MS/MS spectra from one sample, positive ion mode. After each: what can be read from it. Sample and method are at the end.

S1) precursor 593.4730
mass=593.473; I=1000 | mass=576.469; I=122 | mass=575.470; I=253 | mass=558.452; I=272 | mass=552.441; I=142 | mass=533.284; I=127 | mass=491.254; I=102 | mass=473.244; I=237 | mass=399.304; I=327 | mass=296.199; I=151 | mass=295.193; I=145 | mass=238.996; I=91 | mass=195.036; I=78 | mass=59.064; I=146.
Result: Best ion formula, uncertain: C36H65O6+. A better scan would help confirm this. Elutes at 143 s.

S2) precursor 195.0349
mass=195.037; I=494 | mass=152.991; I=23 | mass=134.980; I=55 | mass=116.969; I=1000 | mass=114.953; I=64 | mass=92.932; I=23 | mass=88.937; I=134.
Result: Reads as inorganic or metal-containing ion. (p = 0.80). Elutes at 144 s.

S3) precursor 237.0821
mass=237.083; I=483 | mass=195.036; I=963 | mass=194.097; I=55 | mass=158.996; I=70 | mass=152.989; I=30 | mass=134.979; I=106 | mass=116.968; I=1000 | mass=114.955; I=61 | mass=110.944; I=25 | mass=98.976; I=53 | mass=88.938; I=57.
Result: Probably not a sample metabolite as such: calcium adduct ion, CaC8H21O3S+. (p = 0.93). Elutes at 145 s.

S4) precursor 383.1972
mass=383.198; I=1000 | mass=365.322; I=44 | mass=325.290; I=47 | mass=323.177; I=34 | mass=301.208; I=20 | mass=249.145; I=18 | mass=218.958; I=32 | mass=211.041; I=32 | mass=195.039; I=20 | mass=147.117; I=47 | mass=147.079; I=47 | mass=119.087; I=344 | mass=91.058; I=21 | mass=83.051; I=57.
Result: By mass alone: 147.117 C11H15+, 119.087 C9H11+. Formula: undetermined. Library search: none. Elutes at 145 s.

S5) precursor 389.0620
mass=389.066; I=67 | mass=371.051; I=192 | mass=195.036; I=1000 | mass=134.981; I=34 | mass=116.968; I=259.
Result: The ion at 195.036 would be the monomer if this is a proton-bound dimer. Formula: undetermined. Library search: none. Elutes at 145 s.

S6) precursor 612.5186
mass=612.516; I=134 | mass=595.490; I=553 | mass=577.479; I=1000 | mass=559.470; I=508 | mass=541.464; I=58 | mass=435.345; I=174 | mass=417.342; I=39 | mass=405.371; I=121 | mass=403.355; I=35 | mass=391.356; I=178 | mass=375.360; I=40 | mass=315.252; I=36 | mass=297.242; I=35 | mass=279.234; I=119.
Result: Likely formula C36H66O6 ([M+NH4]+, ion C36H70NO6+). (p = 0.86). Elutes at 146 s.
Peak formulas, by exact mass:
- 279.234: C18H31O2+
- 375.360: C26H47O+
- 391.356: C26H47O2+
- 405.371: C27H49O2+
- 541.464: C36H61O3+ loss of H9NO3
- 559.470: C36H63O4+ loss of 2 H2O + NH3
- 577.479: C36H65O5+ loss of H2O + NH3
- 595.490: C36H67O6+ loss of NH3
- 612.516: C36H70NO6+ precursor

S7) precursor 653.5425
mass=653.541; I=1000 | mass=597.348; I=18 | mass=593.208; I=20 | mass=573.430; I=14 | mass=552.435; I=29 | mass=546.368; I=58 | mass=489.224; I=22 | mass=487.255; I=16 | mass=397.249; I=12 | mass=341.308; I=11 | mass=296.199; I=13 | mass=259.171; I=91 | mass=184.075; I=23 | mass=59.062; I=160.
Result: The ion is C38H73N2O6+. This ion alone may not settle the call. Elutes at 147 s.

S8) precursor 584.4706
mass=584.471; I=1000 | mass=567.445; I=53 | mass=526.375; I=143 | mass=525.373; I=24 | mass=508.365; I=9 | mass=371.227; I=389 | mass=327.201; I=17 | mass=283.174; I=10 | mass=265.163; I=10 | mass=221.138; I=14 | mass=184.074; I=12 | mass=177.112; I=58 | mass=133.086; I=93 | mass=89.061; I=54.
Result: Tentatively CCCCCCCCCCCCCCOCCOCCOCCOCCOCCOCCOCCOCCO or a related isomer (C30H62O9, [M+NH4]+). Likely class: Organooxygen compounds. (p = 0.51). Elutes at 148 s.
Peak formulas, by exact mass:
- 89.061: C4H9O2+
- 133.086: C6H13O3+
- 177.112: C8H17O4+
- 327.201: C14H31O8+
- 371.227: C16H35O9+
- 567.445: C30H63O9+ loss of NH3
- 584.471: C30H66NO9+ precursor
Candidates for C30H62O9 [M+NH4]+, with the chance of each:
- CCCCCCCCCCCCCCOCCOCCOCCOCCOCCOCCOCCOCCO: 0.39
- CCCCCCCCCCCCC(C)OCCOCCOCCOCCOCCOCCOCCOCCO (in silico): 0.05
- not listed: 0.56

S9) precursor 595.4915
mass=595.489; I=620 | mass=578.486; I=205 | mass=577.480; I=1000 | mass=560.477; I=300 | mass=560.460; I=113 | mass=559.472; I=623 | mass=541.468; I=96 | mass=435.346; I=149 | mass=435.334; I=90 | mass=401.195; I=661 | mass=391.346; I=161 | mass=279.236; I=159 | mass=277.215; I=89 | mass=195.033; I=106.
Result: Likely formula C36H66O6 ([M+H]+, ion C36H67O6+). (p = 0.84). Elutes at 148 s.
Peak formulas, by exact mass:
- 277.215: C18H29O2+
- 435.346: C27H47O4+
- 559.472: C36H63O4+ loss of 2 H2O
- 577.480: C36H65O5+ loss of H2O
- 595.489: C36H67O6+ precursor
Candidates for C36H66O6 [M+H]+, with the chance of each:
- CCCCCCC(O)CC=CCCCCCCC(C(=O)O)C(=CCC(O)CCCCCC)CCCCCCCC(=O)O: 0.05
- CCCCCCC(O)CC=CCCCCCCC(C(=O)O)C(=CCCCCCCCCO)CCCCCCCC(=O)O: 0.04
- not listed: 0.91

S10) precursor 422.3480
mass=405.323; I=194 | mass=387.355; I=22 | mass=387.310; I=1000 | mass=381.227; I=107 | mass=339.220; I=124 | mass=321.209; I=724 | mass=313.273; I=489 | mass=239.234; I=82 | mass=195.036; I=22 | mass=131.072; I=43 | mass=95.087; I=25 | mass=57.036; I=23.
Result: Tentatively [3-(2,3-dihydroxypropoxy)-2-hydroxypropyl] hexadecanoate, CCCCCCCCCCCCCCCC(=O)OCC(O)COCC(O)CO or a related isomer (C22H44O6, [M+NH4]+). Likely class: Glycerolipids. (p = 0.62). Elutes at 150 s.
Peak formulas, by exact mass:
- 313.273: C19H37O3+
- 387.310: C22H43O5+ loss of H2O + NH3
- 405.323: C22H45O6+ loss of NH3
Candidates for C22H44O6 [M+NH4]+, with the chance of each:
- [3-(2,3-dihydroxypropoxy)-2-hydroxypropyl] hexadecanoate, CCCCCCCCCCCCCCCC(=O)OCC(O)COCC(O)CO: 0.62
- CC(C)CCCCCCCCCCCCC(=O)OCC(O)COCC(O)CO: 0.06
- [2-(2,3-dihydroxypropoxy)-3-hydroxypropyl] hexadecanoate, CCCCCCCCCCCCCCCC(=O)OCC(CO)OCC(O)CO: 0.03
- not listed: 0.29

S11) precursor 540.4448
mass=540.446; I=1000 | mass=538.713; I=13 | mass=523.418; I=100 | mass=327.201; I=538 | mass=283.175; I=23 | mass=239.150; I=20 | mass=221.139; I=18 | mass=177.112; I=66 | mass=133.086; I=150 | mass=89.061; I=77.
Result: Likely formula C28H58O8 ([M+NH4]+, ion C28H62NO8+). (p = 0.87). Elutes at 150 s.
Peak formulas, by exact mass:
- 283.175: C12H27O7+
- 327.201: C14H31O8+
- 523.418: C28H59O8+ loss of NH3
- 540.446: C28H62NO8+ precursor
Candidates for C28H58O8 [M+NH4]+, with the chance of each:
- CCCCCCCCCCCCCCOCCOCCOCCOCCOCCOCCOCCO: 0.26
- CCCCCCCCCCCCC(C)OCCOCCOCCOCCOCCOCCOCCO (in silico): 0.06
- not listed: 0.68

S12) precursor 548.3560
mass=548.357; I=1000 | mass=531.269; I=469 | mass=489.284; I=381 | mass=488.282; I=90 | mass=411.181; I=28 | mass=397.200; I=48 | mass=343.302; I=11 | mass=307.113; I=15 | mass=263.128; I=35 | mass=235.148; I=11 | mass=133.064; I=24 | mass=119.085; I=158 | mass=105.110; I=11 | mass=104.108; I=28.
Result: Best ion formula, uncertain: C26H54NNaO7P+. What was isolated is the M+2 isotope of that ion. Elutes at 150 s.

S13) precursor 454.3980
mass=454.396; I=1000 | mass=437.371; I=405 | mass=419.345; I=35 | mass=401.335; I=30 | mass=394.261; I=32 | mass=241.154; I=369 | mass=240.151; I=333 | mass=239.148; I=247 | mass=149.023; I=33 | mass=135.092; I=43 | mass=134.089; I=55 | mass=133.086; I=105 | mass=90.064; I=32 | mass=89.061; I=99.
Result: Best ion formula, uncertain: C24H54NO6+. What was isolated is the M+2 isotope of that ion. Elutes at 159 s.

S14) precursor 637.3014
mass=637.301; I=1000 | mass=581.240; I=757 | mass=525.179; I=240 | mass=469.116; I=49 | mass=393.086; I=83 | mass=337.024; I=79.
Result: Best ion formula, uncertain: C33H51O8P2+. This ion alone may not settle the call. (p = 0.76). Elutes at 161 s.
Peak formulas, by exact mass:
- 393.086: C15H23O8P2+
- 469.116: C21H27O8P2+
- 525.179: C25H35O8P2+
- 581.240: C29H43O8P2+ loss of C4H8
- 637.301: C33H51O8P2+ precursor

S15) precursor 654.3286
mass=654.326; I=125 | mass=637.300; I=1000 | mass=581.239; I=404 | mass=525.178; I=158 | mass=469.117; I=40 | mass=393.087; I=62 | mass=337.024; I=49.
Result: [M+NH4]+ of C33H50O8P2; best candidate, uncertain: CC(C)(C)c1ccc(OP2(=O)OCC3(CO2)COP(=O)(Oc2ccc(C(C)(C)C)cc2C(C)(C)C)OC3)c(C(C)(C)C)c1. (p = 0.63). Elutes at 161 s.
Peak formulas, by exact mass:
- 393.087: C15H23O8P2+
- 525.178: C25H35O8P2+
- 581.239: C29H43O8P2+ loss of C4H11N
- 637.300: C33H51O8P2+ loss of NH3
- 654.326: C33H54NO8P2+ precursor
Candidates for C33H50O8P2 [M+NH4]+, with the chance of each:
- CC(C)(C)c1ccc(OP2(=O)OCC3(CO2)COP(=O)(Oc2ccc(C(C)(C)C)cc2C(C)(C)C)OC3)c(C(C)(C)C)c1: 0.63
- not listed: 0.37

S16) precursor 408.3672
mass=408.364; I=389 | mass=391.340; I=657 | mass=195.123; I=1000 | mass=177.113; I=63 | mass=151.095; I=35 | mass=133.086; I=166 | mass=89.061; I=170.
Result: Tentatively 2-[2-[2-(2-tetradecoxyethoxy)ethoxy]ethoxy]ethanol, CCCCCCCCCCCCCCOCCOCCOCCOCCO or a related isomer (C22H46O5, [M+NH4]+). Likely class: Organooxygen compounds. (p = 0.51). Elutes at 165 s.
Peak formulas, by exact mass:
- 195.123: C8H19O5+
- 391.340: C22H47O5+ loss of NH3
- 408.364: C22H50NO5+ precursor
Candidates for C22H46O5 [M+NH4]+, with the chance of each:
- 2-[2-[2-(2-tetradecoxyethoxy)ethoxy]ethoxy]ethanol, CCCCCCCCCCCCCCOCCOCCOCCOCCO: 0.51
- not listed: 0.49

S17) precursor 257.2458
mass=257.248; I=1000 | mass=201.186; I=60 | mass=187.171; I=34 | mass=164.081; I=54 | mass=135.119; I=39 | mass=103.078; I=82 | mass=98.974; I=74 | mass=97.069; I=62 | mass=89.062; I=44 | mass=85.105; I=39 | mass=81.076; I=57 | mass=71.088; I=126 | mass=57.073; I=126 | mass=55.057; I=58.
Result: Likely formula C16H32O2 ([M+H]+, ion C16H33O2+). Elutes at 167 s.

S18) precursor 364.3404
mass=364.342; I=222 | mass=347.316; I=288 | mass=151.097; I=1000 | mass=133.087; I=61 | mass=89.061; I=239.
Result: [M+NH4]+ of C20H42O4; probably 2-[2-(2-tetradecoxyethoxy)ethoxy]ethanol, CCCCCCCCCCCCCCOCCOCCOCCO or a near isomer. Likely class: Organooxygen compounds. (p = 0.72). Elutes at 168 s.
Peak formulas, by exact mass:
- 151.097: C6H15O4+
- 347.316: C20H43O4+ loss of NH3
- 364.342: C20H46NO4+ precursor
Candidates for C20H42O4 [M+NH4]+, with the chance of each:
- 2-[2-(2-tetradecoxyethoxy)ethoxy]ethanol, CCCCCCCCCCCCCCOCCOCCOCCO: 0.72
- not listed: 0.28

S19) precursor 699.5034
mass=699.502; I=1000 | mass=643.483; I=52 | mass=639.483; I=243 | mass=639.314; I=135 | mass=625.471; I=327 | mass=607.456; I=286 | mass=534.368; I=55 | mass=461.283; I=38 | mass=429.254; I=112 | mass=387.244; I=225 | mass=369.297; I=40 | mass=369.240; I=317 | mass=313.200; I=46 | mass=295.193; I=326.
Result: Neutral losses: C2H4O2 to 639.483. Ranked ion formulas (unconfirmed): C38H72N2O7P+ (score 0.09, explains 83%). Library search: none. Elutes at 169 s.

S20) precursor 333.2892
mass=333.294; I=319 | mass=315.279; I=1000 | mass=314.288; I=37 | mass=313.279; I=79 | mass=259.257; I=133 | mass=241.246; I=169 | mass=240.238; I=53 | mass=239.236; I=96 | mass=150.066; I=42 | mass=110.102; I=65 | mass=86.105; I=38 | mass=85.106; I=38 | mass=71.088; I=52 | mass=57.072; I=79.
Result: Neutral losses: H2O to 315.279. Ranked ion formulas (unconfirmed): C21H37N2O+ (score 0.75, explains 37%). Top candidate: [M+H]+ of C21H36N2O. Under C21H37N2O+: assigned ions: 315.279 C21H35N2+, 239.236 C16H31O+. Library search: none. Elutes at 170 s.

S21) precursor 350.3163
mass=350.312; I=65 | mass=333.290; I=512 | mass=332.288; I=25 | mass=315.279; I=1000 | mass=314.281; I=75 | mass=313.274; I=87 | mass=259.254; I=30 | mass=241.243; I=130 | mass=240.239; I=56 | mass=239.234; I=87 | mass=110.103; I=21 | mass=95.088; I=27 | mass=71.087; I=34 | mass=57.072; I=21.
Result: Neutral losses: NH3 to 333.290. Ranked ion formulas (unconfirmed): C21H40N3O+ (score 0.79, explains 51%). Top candidate: [M+H]+ of C21H39N3O. Under C21H40N3O+: main product ions: 333.290 C21H37N2O+, 315.279 C21H35N2+. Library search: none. Elutes at 170 s.

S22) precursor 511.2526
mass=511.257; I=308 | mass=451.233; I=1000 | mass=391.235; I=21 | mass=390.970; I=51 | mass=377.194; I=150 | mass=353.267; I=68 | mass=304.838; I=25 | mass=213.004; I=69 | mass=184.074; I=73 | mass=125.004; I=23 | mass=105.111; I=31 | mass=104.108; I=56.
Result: Neutral losses: C2H4O2 to 451.233. By mass alone: 104.108 C5H14NO+. Formula: undetermined. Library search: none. Elutes at 173 s.

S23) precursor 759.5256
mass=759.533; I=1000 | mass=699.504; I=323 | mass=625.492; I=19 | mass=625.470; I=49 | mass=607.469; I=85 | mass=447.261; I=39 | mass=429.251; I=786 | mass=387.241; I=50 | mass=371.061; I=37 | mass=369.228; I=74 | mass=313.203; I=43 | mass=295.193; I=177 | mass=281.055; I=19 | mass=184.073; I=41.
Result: A weak lead: PC 32:4;O, C40H72NO9P, [M+NH4]+. A better scan would help confirm this. (p = 0.69). Elutes at 174 s.
Peak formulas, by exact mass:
- 184.073: C5H15NO4P+
- 699.504: C38H72N2O7P+ loss of C2H4O2
- 759.533: C40H76N2O9P+ precursor

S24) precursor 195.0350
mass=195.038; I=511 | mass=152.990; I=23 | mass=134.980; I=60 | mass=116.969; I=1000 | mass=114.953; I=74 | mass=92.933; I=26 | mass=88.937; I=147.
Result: Reads as inorganic or metal-containing ion. (p = 0.80). Elutes at 177 s.

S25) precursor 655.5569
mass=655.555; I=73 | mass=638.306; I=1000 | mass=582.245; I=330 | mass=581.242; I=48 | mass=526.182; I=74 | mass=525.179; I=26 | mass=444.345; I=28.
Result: Best ion formula, uncertain: C38H75N2O6+. This ion alone may not settle the call. Some main peaks are unassigned, so the spectrum may be mixed. Elutes at 179 s.

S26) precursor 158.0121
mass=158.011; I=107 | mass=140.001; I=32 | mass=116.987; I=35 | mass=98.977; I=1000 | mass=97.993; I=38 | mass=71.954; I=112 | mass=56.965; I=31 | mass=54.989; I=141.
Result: Reads as inorganic or metal-containing ion. (p = 0.80). Elutes at 180 s.

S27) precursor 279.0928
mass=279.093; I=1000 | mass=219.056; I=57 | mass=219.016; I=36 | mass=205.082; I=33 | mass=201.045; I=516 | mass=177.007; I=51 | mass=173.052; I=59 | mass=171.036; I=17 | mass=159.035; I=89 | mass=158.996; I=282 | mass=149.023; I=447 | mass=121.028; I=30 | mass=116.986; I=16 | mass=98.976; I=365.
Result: [M+H]+ of C18H15OP: Triphenylphosphine oxide, O=P(c1ccccc1)(c1ccccc1)c1ccccc1, or an isomer much like it. Elutes at 180 s.

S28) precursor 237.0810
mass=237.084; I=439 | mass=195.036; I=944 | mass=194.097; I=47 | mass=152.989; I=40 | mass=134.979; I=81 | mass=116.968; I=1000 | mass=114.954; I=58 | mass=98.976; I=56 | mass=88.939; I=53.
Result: Probably not a sample metabolite as such: calcium adduct ion, CaC8H21O3S+. (p = 0.93). Elutes at 183 s.

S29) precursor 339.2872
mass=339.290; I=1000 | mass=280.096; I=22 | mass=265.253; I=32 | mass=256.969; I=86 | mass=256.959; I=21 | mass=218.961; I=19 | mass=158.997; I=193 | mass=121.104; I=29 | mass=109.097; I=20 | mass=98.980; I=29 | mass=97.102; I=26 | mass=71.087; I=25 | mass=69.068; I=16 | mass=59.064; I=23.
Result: Best ion formula, uncertain: C21H39O3+. May be an in-source fragment. Elutes at 183 s.

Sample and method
Species: Homo sapiens
This injection: material: fasted plasma; clinical group: bipolar disorder (type I); method: positive mode QTOF
Data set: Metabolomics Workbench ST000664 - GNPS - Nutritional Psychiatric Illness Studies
